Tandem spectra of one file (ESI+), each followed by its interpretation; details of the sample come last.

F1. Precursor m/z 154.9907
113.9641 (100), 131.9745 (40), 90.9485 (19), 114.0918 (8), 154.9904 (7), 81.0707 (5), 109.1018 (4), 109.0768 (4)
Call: Reads as iron adduct ion (FeC4H7N2O+). Estimated probability 0.92. Elutes at 501 s.

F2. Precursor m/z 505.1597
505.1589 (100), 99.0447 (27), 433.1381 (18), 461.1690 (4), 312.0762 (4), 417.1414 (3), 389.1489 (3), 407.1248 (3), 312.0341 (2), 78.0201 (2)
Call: Losses from the precursor: CO2 to 461.1690. Small ions: 99.0447 C5H7O2+. Formula candidates: C25H26N2NaO8+ 0.21. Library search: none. Elutes at 518 s.

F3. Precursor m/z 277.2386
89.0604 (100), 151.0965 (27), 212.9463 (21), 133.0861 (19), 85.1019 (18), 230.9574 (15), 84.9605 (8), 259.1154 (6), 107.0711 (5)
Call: [M+H]+ of C15H32O4; best candidate, uncertain: 2-[2-(2-nonoxyethoxy)ethoxy]ethanol, CCCCCCCCCOCCOCCOCCO. A better scan would help confirm this. Estimated probability 0.54. Elutes at 523 s.
Candidates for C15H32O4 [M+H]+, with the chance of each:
  2-[2-(2-nonoxyethoxy)ethoxy]ethanol, CCCCCCCCCOCCOCCOCCO 54%
  not listed 46%
Peak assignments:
  151.0965 C6H15O4+
  107.0711 C4H11O3+
  85.1019 C6H13+

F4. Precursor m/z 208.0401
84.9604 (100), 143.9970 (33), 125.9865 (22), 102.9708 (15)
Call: Reads as calcium adduct ion (CaC7H10N3O2+). Estimated probability 0.80. Elutes at 530 s.

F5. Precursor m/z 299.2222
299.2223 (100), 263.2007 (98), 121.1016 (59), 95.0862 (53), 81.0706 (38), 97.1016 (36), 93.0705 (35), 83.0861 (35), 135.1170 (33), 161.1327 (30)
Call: The ion is C17H31O4+. Estimated probability 1.00. Elutes at 538 s.
Peak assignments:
  299.2223 C17H31O4+ precursor
  263.2007 C17H27O2+
  161.1327 C12H17+
  135.1170 C10H15+
  121.1016 C9H13+
  97.1016 C7H13+
  95.0862 C7H11+
  93.0705 C7H9+
  83.0861 C6H11+
  81.0706 C6H9+

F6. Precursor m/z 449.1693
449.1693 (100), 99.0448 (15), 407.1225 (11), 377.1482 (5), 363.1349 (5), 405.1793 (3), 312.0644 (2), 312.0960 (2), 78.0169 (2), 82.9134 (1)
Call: Losses from the precursor: C3H6 to 407.1225, CO2 to 405.1793. Small ions: 99.0448 C5H7O2+. Formula candidates: C23H26N2NaO6+ 0.34. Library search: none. Elutes at 538 s.

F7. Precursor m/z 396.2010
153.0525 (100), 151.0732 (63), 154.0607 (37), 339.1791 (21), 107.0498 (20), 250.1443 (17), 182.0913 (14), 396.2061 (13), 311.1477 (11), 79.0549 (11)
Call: Small ions: 107.0498 C7H7O+, 79.0549 C6H7+. Formula: undetermined. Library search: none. Elutes at 543 s.

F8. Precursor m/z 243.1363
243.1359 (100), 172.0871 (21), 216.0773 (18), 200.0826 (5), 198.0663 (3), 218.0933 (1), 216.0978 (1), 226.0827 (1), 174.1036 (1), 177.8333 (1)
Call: The ion is C14H20NaO2+. Another ion of the same compound would help confirm this. Elutes at 545 s.

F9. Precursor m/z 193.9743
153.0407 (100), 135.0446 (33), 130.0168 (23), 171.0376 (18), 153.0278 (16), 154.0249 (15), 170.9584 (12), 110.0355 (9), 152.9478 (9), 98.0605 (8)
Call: Formula: undetermined. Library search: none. Elutes at 554 s.

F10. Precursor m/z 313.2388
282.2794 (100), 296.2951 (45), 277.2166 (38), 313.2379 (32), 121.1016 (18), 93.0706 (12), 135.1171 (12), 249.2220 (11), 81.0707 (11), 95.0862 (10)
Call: The ion is C18H33O4+. Elutes at 557 s.

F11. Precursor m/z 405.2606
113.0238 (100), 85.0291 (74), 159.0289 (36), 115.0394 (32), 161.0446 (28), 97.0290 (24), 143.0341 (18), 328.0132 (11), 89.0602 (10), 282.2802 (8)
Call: Small ions: 115.0394 C5H7O3+, 113.0238 C5H5O3+, 97.0290 C5H5O2+, 89.0602 C4H9O2+, 85.0291 C4H5O2+. Formula: undetermined. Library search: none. Elutes at 559 s.

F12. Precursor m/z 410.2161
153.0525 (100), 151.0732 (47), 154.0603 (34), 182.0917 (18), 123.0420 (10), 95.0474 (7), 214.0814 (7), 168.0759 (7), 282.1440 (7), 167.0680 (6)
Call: Formula candidates: C19H33NNaO7+ 0.09. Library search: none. Elutes at 559 s.

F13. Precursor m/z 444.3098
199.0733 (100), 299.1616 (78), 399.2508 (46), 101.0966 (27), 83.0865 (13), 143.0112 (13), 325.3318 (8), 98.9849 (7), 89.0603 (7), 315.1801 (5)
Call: C20H47NO7P+; most likely C20H43O7P as [M+NH4]+. No structure assigned. Estimated probability 0.84. Elutes at 568 s.
Candidates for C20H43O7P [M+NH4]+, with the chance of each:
  CCCCCCOCCOP(=O)(OCCOCCCC)OCCOCCCC (in silico) 10%
  not listed 90%
Peak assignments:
  399.2508 C18H40O7P+
  299.1616 C12H28O6P+
  199.0733 C6H16O5P+
  143.0112 C2H8O5P+
  101.0966 C6H13O+
  98.9849 H4O4P+
  89.0603 C4H9O2+
  83.0865 C6H11+

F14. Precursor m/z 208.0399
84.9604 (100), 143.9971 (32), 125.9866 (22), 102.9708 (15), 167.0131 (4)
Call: Reads as calcium adduct ion (CaC7H10N3O2+). Estimated probability 0.80. Elutes at 572 s.

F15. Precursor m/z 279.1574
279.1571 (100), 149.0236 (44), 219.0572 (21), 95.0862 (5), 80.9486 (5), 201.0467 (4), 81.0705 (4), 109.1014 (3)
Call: Ion formula probably C14H24NaO4+. Elutes at 575 s.

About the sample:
Species: Mus musculus
Acquired on: Q Exactive
Study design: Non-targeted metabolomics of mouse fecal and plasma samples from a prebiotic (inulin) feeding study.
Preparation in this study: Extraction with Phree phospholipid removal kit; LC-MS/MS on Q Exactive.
Extract: Phree phospholipid removal kit
Treatment: inulin prebiotic
Material: plasma
Dataset: Plasma and Fecal Samples
Accession: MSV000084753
